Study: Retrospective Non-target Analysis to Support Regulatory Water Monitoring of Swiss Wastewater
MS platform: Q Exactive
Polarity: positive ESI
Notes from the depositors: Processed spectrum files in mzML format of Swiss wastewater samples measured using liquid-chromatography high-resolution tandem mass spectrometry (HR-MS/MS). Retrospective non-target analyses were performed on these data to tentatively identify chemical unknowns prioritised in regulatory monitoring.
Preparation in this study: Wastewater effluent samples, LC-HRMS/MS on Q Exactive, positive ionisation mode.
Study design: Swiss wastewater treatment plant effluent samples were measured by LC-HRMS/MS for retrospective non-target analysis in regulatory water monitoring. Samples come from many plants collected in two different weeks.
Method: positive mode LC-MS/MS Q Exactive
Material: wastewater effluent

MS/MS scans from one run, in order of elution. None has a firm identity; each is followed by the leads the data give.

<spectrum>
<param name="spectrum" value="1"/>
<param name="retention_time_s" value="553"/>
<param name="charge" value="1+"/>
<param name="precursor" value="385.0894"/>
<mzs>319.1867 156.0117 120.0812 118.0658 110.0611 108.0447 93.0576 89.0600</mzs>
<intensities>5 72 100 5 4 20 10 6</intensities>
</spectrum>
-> Tentative composition C16H21N2O5S2+.
Peak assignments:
- 89.0600 = C4H9O2+
- 108.0447 = C6H6NO+
- 110.0611 = C6H8NO+
- 118.0658 = C8H8N+
- 120.0812 = C8H10N+
- 156.0117 = C6H6NO2S+
Chance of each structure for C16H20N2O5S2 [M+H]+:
- 4-[2-[2-(4-aminophenyl)sulfonylethoxy]ethylsulfonyl]aniline, Nc1ccc(S(=O)(=O)CCOCCS(=O)(=O)c2ccc(N)cc2)cc1: 0.46
- none of these: 0.54

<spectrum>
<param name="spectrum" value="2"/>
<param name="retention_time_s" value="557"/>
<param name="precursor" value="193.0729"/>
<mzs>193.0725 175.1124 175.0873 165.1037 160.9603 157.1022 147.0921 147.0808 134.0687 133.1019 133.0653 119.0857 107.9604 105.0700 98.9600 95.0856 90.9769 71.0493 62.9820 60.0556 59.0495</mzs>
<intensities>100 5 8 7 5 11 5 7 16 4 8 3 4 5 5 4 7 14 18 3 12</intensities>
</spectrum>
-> Low-mass fragments fit 119.0857 C9H11+, 71.0493 C4H7O+, 59.0495 C3H7O+.

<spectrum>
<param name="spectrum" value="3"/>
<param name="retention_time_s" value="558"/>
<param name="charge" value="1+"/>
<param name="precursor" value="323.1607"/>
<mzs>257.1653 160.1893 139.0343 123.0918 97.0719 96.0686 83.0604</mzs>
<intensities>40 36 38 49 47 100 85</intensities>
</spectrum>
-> Tentative composition C16H23N2O5+.
Peak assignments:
- 83.0604 = C4H7N2+
- 123.0918 = C7H11N2+
Chance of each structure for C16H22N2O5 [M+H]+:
- COc1ccccc1OCC(O)CN1C=CN(CC(=O)O)CC1 (in silico): 0.13
- none of these: 0.87

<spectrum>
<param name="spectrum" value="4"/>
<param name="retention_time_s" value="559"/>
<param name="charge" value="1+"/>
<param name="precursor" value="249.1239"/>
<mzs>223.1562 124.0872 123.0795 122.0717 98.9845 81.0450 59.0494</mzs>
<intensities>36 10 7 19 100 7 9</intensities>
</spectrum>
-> Low-mass fragments fit 124.0872 C6H10N3+, 81.0450 C4H5N2+, 59.0494 C3H7O+.

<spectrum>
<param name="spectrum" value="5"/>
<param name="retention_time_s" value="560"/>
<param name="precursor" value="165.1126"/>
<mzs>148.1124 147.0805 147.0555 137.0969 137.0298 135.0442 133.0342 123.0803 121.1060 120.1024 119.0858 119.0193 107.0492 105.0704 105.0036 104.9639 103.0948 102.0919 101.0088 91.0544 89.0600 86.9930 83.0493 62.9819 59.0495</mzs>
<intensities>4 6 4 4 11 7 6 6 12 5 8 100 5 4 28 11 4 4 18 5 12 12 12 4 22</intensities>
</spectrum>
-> Ion C7H17O4+, likely [M+H]+ of C7H16O4; structure open.

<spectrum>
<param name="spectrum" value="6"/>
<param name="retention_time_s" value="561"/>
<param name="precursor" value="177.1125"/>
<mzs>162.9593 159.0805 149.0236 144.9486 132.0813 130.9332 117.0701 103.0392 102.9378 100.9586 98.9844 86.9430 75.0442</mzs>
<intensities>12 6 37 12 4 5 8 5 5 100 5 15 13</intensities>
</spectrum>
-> Tentative composition C8H17O4+. This spectrum alone may not be enough to confirm it. Much of the strong signal is not assigned to this ion.

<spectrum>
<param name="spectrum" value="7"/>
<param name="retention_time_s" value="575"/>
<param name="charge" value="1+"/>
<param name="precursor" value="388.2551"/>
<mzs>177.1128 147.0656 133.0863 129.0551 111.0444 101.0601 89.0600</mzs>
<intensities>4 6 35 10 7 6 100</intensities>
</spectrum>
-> [M+NH4]+ of C16H34O9; probably Octaethylene glycol, OCCOCCOCCOCCOCCOCCOCCOCCO or a near isomer.
Peak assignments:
- 89.0600 = C4H9O2+
- 101.0601 = C5H9O2+
- 111.0444 = C6H7O2+
- 129.0551 = C6H9O3+
- 133.0863 = C6H13O3+
- 147.0656 = C6H11O4+
- 177.1128 = C8H17O4+
Chance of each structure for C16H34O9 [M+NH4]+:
- Octaethylene glycol, OCCOCCOCCOCCOCCOCCOCCOCCO: 0.44
- none of these: 0.56

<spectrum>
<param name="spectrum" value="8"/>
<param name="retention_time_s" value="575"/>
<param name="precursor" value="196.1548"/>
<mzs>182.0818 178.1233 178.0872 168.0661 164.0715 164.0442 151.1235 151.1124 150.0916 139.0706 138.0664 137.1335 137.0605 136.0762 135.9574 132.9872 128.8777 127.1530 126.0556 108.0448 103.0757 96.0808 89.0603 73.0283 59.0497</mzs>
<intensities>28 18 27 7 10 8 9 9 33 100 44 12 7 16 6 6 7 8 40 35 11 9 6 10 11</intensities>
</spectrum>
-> Composition C8H22NO4+; not identified further. A better scan would help confirm this.

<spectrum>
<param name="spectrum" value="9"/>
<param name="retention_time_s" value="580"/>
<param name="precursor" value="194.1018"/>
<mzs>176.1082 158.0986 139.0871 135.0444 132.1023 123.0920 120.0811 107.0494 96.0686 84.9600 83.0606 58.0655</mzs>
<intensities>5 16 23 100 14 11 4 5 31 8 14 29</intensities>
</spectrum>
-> Low-mass fragments fit 132.1023 C6H14NO2+, 83.0606 C4H7N2+, 58.0655 C3H8N+.

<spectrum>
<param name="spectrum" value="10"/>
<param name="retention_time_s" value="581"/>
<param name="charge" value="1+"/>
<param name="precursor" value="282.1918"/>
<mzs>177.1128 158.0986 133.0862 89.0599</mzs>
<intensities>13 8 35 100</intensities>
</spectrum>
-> [M+NH4]+ of C12H24O6, probably 18-Crown-6, C1COCCOCCOCCOCCOCCO1.
Peak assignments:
- 89.0599 = C4H9O2+
- 133.0862 = C6H13O3+
- 177.1128 = C8H17O4+
Chance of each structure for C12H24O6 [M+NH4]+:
- 18-Crown-6, C1COCCOCCOCCOCCOCCO1: 0.79
- none of these: 0.21

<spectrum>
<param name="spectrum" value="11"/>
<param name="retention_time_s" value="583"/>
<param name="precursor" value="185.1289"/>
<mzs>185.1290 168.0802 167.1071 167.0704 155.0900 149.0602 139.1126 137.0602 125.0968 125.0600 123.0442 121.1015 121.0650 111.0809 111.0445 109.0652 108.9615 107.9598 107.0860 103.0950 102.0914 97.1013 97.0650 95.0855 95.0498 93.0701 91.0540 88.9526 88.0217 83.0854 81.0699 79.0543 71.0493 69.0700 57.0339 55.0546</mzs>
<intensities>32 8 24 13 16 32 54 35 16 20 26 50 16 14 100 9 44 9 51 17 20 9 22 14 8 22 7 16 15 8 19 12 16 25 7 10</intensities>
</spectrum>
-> Tentative composition C9H17N2O2+. A better scan would help confirm this.
Peak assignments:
- 55.0546 = C4H7+
- 57.0339 = C3H5O+
- 69.0700 = C5H9+
- 71.0493 = C4H7O+
- 79.0543 = C6H7+
- 81.0699 = C6H9+
- 83.0854 = C6H11+
- 91.0540 = C7H7+ (loss of C2H10N2O2)
- 93.0701 = C7H9+ (loss of C2H8N2O2)
- 95.0498 = C6H7O+ (loss of C3H10N2O)
- 95.0855 = C7H11+ (loss of C2H6N2O2)
- 97.0650 = C6H9O+ (loss of C3H8N2O)
- 97.1013 = C7H13+ (loss of C2H4N2O2)
- 102.0914 = C5H12NO+ (loss of C4H5NO)
- 107.0860 = C8H11+ (loss of CH6N2O2)
- 109.0652 = C7H9O+ (loss of C2H8N2O)
- 111.0445 = C6H7O2+ (loss of C3H10N2)
- 111.0809 = C7H11O+ (loss of C2H6N2O)
- 121.0650 = C8H9O+ (loss of CH8N2O)
- 125.0600 = C7H9O2+ (loss of C2H8N2)
- 125.0968 = C8H13O+ (loss of CH4N2O)
- 185.1290 = C9H17N2O2+ precursor

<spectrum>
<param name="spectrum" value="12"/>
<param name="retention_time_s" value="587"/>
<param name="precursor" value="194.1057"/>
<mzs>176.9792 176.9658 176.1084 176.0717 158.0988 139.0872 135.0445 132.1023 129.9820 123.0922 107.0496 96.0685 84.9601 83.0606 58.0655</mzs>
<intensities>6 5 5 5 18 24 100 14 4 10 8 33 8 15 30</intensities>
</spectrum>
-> Low-mass fragments fit 139.0872 C7H11N2O+, 123.0922 C7H11N2+, 83.0606 C4H7N2+, 58.0655 C3H8N+.

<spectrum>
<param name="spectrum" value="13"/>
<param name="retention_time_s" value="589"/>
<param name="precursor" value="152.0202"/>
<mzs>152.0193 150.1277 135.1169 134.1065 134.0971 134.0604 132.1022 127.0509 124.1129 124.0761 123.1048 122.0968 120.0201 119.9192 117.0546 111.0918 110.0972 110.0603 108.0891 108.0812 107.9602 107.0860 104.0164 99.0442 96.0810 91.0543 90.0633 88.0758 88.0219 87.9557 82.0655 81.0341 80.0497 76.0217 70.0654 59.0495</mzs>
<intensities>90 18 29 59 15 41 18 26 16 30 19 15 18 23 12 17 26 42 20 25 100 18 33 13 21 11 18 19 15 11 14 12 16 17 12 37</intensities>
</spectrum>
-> Losses from the precursor: CH4S to 104.0164.

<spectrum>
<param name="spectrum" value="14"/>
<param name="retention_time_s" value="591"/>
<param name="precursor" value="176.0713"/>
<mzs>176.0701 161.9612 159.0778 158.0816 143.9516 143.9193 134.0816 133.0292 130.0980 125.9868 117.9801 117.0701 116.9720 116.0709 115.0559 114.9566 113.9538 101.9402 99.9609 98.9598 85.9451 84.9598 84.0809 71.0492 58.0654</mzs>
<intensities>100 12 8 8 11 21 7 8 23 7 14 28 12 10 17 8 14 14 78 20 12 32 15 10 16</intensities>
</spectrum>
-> Tentative composition C10H10NO2+. This spectrum alone may not be enough to confirm it.

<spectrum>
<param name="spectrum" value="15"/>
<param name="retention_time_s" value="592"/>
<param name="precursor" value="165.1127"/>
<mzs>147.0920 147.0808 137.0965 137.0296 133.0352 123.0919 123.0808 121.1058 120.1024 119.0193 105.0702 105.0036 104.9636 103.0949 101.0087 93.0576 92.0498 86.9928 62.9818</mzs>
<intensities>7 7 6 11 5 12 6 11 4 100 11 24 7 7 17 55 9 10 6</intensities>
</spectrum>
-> Low-mass fragments fit 123.0919 C7H11N2+, 92.0498 C6H6N+.

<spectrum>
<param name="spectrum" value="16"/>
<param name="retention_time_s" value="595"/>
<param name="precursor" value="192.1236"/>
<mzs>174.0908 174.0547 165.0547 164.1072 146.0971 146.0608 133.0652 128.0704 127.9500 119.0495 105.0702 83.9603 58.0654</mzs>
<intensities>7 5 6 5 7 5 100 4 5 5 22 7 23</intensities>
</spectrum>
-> Tentative composition C8H18NO4+. This spectrum alone may not be enough to confirm it.
